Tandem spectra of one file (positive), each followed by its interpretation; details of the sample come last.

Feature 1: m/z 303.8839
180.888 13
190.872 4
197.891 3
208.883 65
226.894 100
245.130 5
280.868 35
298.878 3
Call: Likely inorganic or metal-containing ion. Estimated probability 0.80. Observed at 0.2 min.

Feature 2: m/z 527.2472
86.061 34 C4H8NO+
116.071 28 C5H10NO2+
127.087 78 C6H11N2O+
155.082 62 C7H11N2O2+
171.076 36 C7H11N2O3+
229.118 100 C10H17N2O4+
286.140 81 C12H20N3O5+
383.193 95 C17H27N4O6+
396.188 26 C17H26N5O6+
527.247 67 C22H35N6O9+ (precursor)
Call: Likely formula C22H34N6O9 ([M+H]+, ion C22H35N6O9+). This scan alone may not settle the call. Estimated probability 0.74. Observed at 0.7 min.

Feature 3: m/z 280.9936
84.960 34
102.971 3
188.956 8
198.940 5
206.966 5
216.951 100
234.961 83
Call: Likely inorganic or metal-containing ion. Estimated probability 0.80. Observed at 0.6 min.

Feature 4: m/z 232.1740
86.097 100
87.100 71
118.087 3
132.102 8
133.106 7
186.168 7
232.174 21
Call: Tentatively H-Ile-Val-OH, CCC(C)C(N)C(=O)NC(C(=O)O)C(C)C or a related isomer (C11H22N2O3, [M+H]+). The selected precursor is its M+1 isotope peak. Estimated probability 0.54. Observed at 0.4 min.

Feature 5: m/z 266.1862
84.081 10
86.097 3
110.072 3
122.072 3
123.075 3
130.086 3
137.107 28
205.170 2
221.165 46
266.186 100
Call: Formula candidates: C14H24N3O2+ (87% of fragment height). If right, neutral C14H23N3O2, [M+H]+. If C14H24N3O2+: fragment formulas: 221.165 C13H21N2O+, 205.170 C13H21N2+, 137.107 C8H13N2+, 130.086 C6H12NO2+, 122.072 C6H8N3+, 110.072 C5H8N3+, 86.097 C5H12N+, 84.081 C5H10N+. Neutral losses: CH3NO to 221.165. Observed at 0.7 min.

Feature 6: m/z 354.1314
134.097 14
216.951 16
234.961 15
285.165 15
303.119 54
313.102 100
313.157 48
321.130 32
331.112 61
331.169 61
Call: Low-mass fragments fit 134.097 C9H12N+. Observed at 0.6 min.

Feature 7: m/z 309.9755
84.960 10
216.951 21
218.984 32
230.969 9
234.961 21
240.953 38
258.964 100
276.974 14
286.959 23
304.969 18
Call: Likely inorganic or metal-containing ion. Estimated probability 0.80. Observed at 0.6 min.

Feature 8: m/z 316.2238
84.081 6 C5H10N+
86.097 21 C5H12N+
116.071 11 C5H10NO2+
157.133 8 C8H17N2O+
171.149 100 C9H19N2O+
173.129 7 C8H17N2O2+
199.144 46 C10H19N2O2+
203.114 16
217.155 26 C10H21N2O3+ (loss of C5H9NO)
271.165 7 C13H23N2O4+ (loss of C2H7N)
Call: Tentatively CC(C)C(N)C(=O)NC(C(=O)NC(C(=O)O)C(C)C)C(C)C or a related isomer (C15H29N3O4, [M+H]+). Estimated probability 0.51. Observed at 0.3 min.
Structure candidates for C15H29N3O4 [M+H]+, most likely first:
CC(C)C(N)C(=O)NC(C(=O)NC(C(=O)O)C(C)C)C(C)C 39%
other 61%

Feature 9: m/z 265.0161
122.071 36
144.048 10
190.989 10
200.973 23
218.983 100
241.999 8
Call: Likely metal adduct ion. Estimated probability 0.66. Observed at 0.6 min.

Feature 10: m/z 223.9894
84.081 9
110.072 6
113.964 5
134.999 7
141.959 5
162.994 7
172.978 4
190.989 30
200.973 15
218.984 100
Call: Likely metal adduct ion. Estimated probability 0.58. Observed at 0.6 min.

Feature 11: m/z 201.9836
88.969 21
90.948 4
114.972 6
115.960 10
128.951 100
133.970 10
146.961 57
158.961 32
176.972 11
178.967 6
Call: Likely inorganic or metal-containing ion. Estimated probability 0.80. Observed at 0.3 min.

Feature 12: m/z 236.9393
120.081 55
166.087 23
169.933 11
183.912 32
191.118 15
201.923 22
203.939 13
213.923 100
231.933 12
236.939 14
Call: Likely inorganic or metal-containing ion. Estimated probability 0.80. Observed at 0.5 min.

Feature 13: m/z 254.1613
86.097 21 C5H12N+
140.143 12 C9H18N+
167.118 9 C9H15N2O+ (loss of C2H5N3O)
168.138 13
185.165 12
194.129 29 C10H16N3O+ (loss of CH4N2O)
195.113 69 C10H15N2O2+ (loss of CH5N3)
213.160 85
237.135 6 C11H17N4O2+ (loss of NH3)
254.161 100 C11H20N5O2+ (precursor)
Call: Tentative composition C11H20N5O2+. Estimated probability 0.60. Observed at 0.4 min.
Structure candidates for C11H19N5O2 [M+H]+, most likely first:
Verpacamide A, NC(N)=NCCCC1NC(=O)C2CCCN2C1=O 30%
other 70%

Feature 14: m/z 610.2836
86.061 17 C4H8NO+
127.087 100 C6H11N2O+
155.081 52 C7H11N2O2+
171.076 19 C7H11N2O3+
189.087 56 C7H13N2O4+
250.119 16 C12H16N3O3+
268.129 16 C12H18N3O4+
286.140 98 C12H20N3O5+
456.209 18 C19H30N5O8+
610.283 76 C26H40N7O10+ (precursor)
Call: Tentatively NCC(=O)N1CCCC1C(=O)N1CC(O)CC1C(=O)NCC(=O)N1CCCC1C(=O)N1CC(O)CC1C(=O)NCC(=O)O or a related isomer (C26H39N7O10, [M+H]+). Estimated probability 0.62. Observed at 0.8 min.
Structure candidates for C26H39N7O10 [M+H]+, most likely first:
NCC(=O)N1CCCC1C(=O)N1CC(O)CC1C(=O)NCC(=O)N1CCCC1C(=O)N1CC(O)CC1C(=O)NCC(=O)O 62%
other 38%

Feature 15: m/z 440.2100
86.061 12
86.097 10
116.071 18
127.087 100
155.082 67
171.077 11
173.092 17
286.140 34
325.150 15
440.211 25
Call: Low-mass fragments fit 173.092 C7H13N2O3+, 171.077 C7H11N2O3+, 155.082 C7H11N2O2+, 127.087 C6H11N2O+, 116.071 C5H10NO2+, 86.097 C5H12N+, 86.061 C4H8NO+. Observed at 0.4 min.

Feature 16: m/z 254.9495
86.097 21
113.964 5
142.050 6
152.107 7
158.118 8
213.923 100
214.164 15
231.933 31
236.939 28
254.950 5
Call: Likely inorganic or metal-containing ion. This scan alone may not settle the call. Estimated probability 0.78. Observed at 0.3 min.

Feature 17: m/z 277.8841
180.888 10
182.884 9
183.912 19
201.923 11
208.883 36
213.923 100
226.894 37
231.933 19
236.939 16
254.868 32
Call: Likely inorganic or metal-containing ion. Estimated probability 0.80. Observed at 0.3 min.

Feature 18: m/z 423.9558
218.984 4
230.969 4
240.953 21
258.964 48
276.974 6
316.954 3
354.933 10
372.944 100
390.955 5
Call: Likely inorganic or metal-containing ion. Estimated probability 0.80. Observed at 0.6 min.

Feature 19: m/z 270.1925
98.060 5 C5H8NO+
127.087 3 C6H11N2O+
182.165 3
183.149 22 C10H19N2O+ (loss of C2H5N3O)
193.097 5
210.160 3
211.144 80 C11H19N2O2+ (loss of CH5N3)
252.146 4
253.166 15 C12H21N4O2+ (loss of NH3)
270.192 100 C12H24N5O2+ (precursor)
Call: Tentatively cyclo(L-Leu-Arg), CC(C)CC1NC(=O)C(CCCNC(=N)N)NC1=O or a related isomer (C12H23N5O2, [M+H]+). Estimated probability 0.51. Observed at 0.4 min.
Structure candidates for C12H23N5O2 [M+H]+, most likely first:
cyclo(L-Leu-Arg), CC(C)CC1NC(=O)C(CCCNC(=N)N)NC1=O 36%
CCC(C)C1NC(=O)C(CCCNC(=N)N)NC1=O (in silico) 8%
other 56%

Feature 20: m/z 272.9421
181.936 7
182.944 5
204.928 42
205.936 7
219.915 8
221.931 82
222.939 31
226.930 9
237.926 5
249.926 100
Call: Likely inorganic or metal-containing ion. Estimated probability 0.80. Observed at 0.6 min.

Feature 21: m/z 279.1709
86.097 75 C5H12N+
120.081 100 C8H10N+
132.066 7 C5H10NO3+
166.086 11 C9H12NO2+
279.170 8 C15H23N2O3+ (precursor)
Call: Tentatively H-Phe-Leu-OH, CC(C)CC(NC(=O)C(N)Cc1ccccc1)C(=O)O or a related isomer (C15H22N2O3, [M+H]+). Class: Carboxylic acids and derivatives. Estimated probability 0.54. Observed at 0.4 min.

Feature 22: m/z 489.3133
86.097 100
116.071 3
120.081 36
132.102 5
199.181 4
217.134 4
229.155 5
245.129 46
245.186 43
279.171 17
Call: Low-mass fragments fit 120.081 C8H10N+, 86.097 C5H12N+. Possible markers: 120.081 (phenylalanine immonium), 86.097 (leucine or isoleucine immonium). Observed at 0.5 min.

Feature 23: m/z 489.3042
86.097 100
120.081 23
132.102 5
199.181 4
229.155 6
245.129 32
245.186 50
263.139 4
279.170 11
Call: Low-mass fragments fit 132.102 C6H14NO2+, 120.081 C8H10N+, 86.097 C5H12N+. Possible markers: 120.081 (phenylalanine immonium), 86.097 (leucine or isoleucine immonium). Observed at 0.4 min.

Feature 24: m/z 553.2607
127.087 89 C6H11N2O+
132.066 15 C5H10NO3+
155.082 53 C7H11N2O2+
171.076 16 C7H11N2O3+
229.118 100 C10H17N2O4+
268.129 14 C12H18N3O4+
325.151 12
399.188 17 C17H27N4O7+
422.203 14 C19H28N5O6+
553.261 50 C24H37N6O9+ (precursor)
Call: Tentatively NCC(=O)N1CCCC1C(=O)N1CC(O)CC1C(=O)NCC(=O)N1CCCC1C(=O)N1CC(O)CC1C(=O)O or a related isomer (C24H36N6O9, [M+H]+). Class: Carboxylic acids and derivatives. Estimated probability 0.55. Observed at 0.4 min.
Structure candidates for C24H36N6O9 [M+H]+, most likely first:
NCC(=O)N1CCCC1C(=O)N1CC(O)CC1C(=O)NCC(=O)N1CCCC1C(=O)N1CC(O)CC1C(=O)O 55%
other 45%

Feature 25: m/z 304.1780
86.097 4
98.060 7 C5H8NO+
120.081 5 C8H10N+
200.107 5 C13H14NO+
217.134 26 C13H17N2O+ (loss of C2H5N3O)
244.144 6 C14H18N3O+ (loss of CH4N2O)
245.129 89 C14H17N2O2+ (loss of CH5N3)
263.139 4
287.150 15 C15H19N4O2+ (loss of NH3)
304.177 100 C15H22N5O2+ (precursor)
Call: Tentatively N=C(N)NCCCC1NC(=O)C(Cc2ccccc2)NC1=O or a related isomer (C15H21N5O2, [M+H]+). Class: Carboxylic acids and derivatives. Estimated probability 0.52. Observed at 0.4 min.
Structure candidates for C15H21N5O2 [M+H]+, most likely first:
N=C(N)NCCCC1NC(=O)C(Cc2ccccc2)NC1=O 44%
other 56%

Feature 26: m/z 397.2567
84.081 20 C5H10N+
85.029 4 C4H5O2+
86.061 4 C4H8NO+
110.072 46 C5H8N3+
129.102 21 C6H13N2O+
156.077 100 C6H10N3O2+
231.124 4
251.151 6 C12H19N4O2+
269.161 17 C12H21N4O3+
397.258 30 C18H33N6O4+ (precursor)
Call: Tentatively CC(C)CC(NC(=O)C(N)CCCCN)C(=O)NC(Cc1cnc[nH]1)C(=O)O or a related isomer (C18H32N6O4, [M+H]+). Estimated probability 0.52. Observed at 0.6 min.
Structure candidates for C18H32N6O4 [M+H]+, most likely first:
CC(C)CC(NC(=O)C(N)CCCCN)C(=O)NC(Cc1cnc[nH]1)C(=O)O 14%
CCC(C)C(NC(=O)C(N)CCCCN)C(=O)NC(Cc1cnc[nH]1)C(=O)O 12%
other 74%

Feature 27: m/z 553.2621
127.087 87 C6H11N2O+
132.066 14 C5H10NO3+
155.081 49 C7H11N2O2+
171.076 15 C7H11N2O3+
229.118 100 C10H17N2O4+
268.129 13 C12H18N3O4+
325.151 12
399.187 17 C17H27N4O7+
422.203 15 C19H28N5O6+
553.262 50 C24H37N6O9+ (precursor)
Call: Tentatively NCC(=O)N1CCCC1C(=O)N1CC(O)CC1C(=O)NCC(=O)N1CCCC1C(=O)N1CC(O)CC1C(=O)O or a related isomer (C24H36N6O9, [M+H]+). Class: Carboxylic acids and derivatives. Estimated probability 0.55. Observed at 0.8 min.
Structure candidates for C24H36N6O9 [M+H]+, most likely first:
NCC(=O)N1CCCC1C(=O)N1CC(O)CC1C(=O)NCC(=O)N1CCCC1C(=O)N1CC(O)CC1C(=O)O 55%
other 45%

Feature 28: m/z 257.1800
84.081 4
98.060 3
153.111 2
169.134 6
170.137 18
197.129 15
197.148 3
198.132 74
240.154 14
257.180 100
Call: Tentative composition C11H22N5O2+. The selected precursor is its M+1 isotope peak. Observed at 0.7 min.

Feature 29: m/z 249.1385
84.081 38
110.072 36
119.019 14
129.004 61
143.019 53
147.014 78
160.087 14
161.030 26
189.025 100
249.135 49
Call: Low-mass fragments fit 84.081 C5H10N+. Possible markers: 84.081 (lysine or pipecolate immonium). Observed at 0.6 min.

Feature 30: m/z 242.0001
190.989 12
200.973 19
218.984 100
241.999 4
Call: Likely inorganic or metal-containing ion. Estimated probability 0.80. Observed at 0.6 min.

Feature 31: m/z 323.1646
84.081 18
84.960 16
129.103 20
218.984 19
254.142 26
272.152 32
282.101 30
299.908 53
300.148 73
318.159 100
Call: Likely metal adduct ion. Estimated probability 0.54. Observed at 0.6 min.

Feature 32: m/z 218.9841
84.081 2
120.081 4
134.999 3 C4H4N2NaS+ (loss of C3O3)
153.009 1
160.087 9
162.994 3 C5H4N2NaOS+ (loss of C2O2)
172.978 2
190.989 17 C6H4N2NaO2S+ (loss of CO)
200.973 16
218.984 100 C7H4N2NaO3S+ (precursor)
Call: Tentative composition C7H4N2NaO3S+. This spectrum alone may not be enough to confirm it. Estimated probability 0.69. Observed at 0.6 min.

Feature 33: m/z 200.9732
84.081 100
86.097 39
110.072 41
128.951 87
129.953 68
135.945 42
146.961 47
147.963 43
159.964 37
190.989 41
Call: Unknown. Observed at 0.6 min.

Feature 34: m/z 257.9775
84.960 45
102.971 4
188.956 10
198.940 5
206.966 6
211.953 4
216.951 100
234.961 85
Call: Likely inorganic or metal-containing ion. Estimated probability 0.80. Observed at 0.6 min.

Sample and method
Sample origin: Alteromonas
MS platform: Q Exactive
Sample metadata: medium: iron-supplemented medium; genotype: wild type; method: native ESI with post-column iron addition; extract: PPL SPE, not acidified
Data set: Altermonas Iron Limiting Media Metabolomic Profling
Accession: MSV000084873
